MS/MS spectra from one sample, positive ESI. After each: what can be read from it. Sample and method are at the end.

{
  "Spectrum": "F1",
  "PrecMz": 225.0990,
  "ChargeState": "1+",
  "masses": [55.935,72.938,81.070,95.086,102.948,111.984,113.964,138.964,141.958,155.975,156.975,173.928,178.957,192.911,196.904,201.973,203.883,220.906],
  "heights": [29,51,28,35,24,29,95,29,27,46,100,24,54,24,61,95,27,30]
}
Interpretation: Reads as inorganic or metal-containing ion. Observed at 2 s.

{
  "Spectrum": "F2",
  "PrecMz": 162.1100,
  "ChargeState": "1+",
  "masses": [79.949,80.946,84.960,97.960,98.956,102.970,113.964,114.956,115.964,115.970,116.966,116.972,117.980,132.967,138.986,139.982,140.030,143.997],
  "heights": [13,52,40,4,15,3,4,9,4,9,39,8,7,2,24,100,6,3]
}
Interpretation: Reads as inorganic or metal-containing ion. Observed at 13 s.

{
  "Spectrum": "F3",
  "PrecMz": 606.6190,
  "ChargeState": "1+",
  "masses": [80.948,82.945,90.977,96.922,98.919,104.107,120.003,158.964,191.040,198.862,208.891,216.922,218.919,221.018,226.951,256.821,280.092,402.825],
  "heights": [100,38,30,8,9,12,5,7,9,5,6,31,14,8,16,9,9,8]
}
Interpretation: Reads as inorganic or metal-containing ion. Observed at 16 s.

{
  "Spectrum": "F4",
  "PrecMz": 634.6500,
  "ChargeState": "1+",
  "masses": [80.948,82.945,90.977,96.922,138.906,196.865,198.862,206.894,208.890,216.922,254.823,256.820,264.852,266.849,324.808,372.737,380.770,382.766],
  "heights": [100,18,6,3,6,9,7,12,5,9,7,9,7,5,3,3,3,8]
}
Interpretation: Reads as inorganic or metal-containing ion. Observed at 16 s.

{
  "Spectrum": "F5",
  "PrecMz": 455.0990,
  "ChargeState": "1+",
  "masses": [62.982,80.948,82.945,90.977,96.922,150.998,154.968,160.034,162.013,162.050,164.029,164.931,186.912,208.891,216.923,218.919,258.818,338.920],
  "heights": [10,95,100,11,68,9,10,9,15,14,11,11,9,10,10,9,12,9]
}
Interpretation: Reads as inorganic or metal-containing ion. Observed at 17 s.

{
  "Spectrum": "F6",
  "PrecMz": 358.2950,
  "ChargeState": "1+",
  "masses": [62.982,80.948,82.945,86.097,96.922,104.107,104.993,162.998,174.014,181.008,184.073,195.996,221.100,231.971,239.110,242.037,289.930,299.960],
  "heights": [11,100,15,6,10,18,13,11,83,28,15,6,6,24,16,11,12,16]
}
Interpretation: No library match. Formula: undetermined. Fragments with one fitting formula: 104.107 C5H14NO+, 86.097 C5H12N+. Observed at 18 s.

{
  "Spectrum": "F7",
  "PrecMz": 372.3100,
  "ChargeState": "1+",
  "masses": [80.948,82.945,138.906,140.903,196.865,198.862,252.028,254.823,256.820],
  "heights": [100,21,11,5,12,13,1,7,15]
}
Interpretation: Tentative composition C21H42NO4+. This scan alone may not settle the call. Some main peaks are unassigned, so the spectrum may be mixed. Observed at 18 s.

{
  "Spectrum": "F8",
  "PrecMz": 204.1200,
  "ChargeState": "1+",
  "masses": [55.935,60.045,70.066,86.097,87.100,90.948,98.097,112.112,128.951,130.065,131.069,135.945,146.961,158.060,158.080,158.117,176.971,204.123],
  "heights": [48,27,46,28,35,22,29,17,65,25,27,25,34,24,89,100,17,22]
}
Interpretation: Reads as inorganic or metal-containing ion. This scan alone may not settle the call. Observed at 31 s.

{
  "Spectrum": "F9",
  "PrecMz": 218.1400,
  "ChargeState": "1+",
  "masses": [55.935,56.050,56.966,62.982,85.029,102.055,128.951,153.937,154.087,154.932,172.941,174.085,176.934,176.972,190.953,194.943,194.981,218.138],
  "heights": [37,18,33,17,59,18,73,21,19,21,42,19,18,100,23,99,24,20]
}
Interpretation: Composition C10H20NO4+; not identified further. This scan alone may not settle the call. Some main peaks are unassigned, so the spectrum may be mixed. Observed at 33 s.

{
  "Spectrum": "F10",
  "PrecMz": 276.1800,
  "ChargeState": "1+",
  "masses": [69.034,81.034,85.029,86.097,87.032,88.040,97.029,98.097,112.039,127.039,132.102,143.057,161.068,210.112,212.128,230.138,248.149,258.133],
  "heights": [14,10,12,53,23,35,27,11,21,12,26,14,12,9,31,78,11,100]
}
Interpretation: Reads as inorganic or metal-containing ion. This scan alone may not settle the call. Observed at 34 s.

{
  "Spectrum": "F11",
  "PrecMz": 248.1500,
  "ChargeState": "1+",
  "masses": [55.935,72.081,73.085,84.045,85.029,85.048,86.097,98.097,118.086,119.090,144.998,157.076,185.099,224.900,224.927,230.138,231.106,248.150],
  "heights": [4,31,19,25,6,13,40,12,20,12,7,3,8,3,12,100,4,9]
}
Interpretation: Tentative composition C11H22NO5+. This scan alone may not settle the call. Observed at 34 s.
Fragment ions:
- 72.081 C4H10N+
- 84.045 C4H6NO+
- 85.029 C4H5O2+
- 86.097 C5H12N+
- 98.097 C6H12N+
- 118.086 C5H12NO2+
- 230.138 C11H20NO4+
- 248.150 C11H22NO5+ (precursor)

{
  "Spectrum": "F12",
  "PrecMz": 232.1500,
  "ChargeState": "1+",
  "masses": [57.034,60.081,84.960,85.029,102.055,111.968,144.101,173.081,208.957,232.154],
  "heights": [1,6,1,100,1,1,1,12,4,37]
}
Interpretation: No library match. Formula: undetermined. Fragments with one fitting formula: 60.081 C3H10N+. Observed at 50 s.

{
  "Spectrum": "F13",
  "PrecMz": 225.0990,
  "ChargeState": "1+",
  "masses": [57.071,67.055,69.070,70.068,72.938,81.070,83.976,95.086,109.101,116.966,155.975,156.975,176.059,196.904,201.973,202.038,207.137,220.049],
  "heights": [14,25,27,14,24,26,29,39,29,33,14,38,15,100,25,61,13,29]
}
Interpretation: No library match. Formula: undetermined. Fragments with one fitting formula: 95.086 C7H11+, 81.070 C6H9+, 69.070 C5H9+, 67.055 C5H7+, 57.071 C4H9+. Observed at 63 s.

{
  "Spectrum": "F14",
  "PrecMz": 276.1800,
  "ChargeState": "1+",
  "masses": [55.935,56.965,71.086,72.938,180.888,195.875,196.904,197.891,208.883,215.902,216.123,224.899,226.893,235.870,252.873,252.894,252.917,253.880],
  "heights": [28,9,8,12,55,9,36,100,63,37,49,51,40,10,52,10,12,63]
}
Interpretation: Reads as inorganic or metal-containing ion. This scan alone may not settle the call. Observed at 94 s.

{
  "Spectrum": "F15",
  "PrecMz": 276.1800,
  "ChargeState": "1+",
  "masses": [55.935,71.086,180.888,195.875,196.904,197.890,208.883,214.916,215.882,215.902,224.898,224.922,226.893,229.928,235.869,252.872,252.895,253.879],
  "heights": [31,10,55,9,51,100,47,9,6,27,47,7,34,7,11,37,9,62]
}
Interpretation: Reads as inorganic or metal-containing ion. Observed at 120 s.

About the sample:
Acquired on: Q Exactive
Preparation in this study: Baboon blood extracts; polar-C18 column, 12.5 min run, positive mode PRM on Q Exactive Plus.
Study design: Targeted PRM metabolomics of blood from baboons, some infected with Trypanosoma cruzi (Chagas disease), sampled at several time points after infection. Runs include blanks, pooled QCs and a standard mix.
Run type: pooled QC
Method: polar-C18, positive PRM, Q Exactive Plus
Data set: Massive UTEP BB Pos PRM 04192019
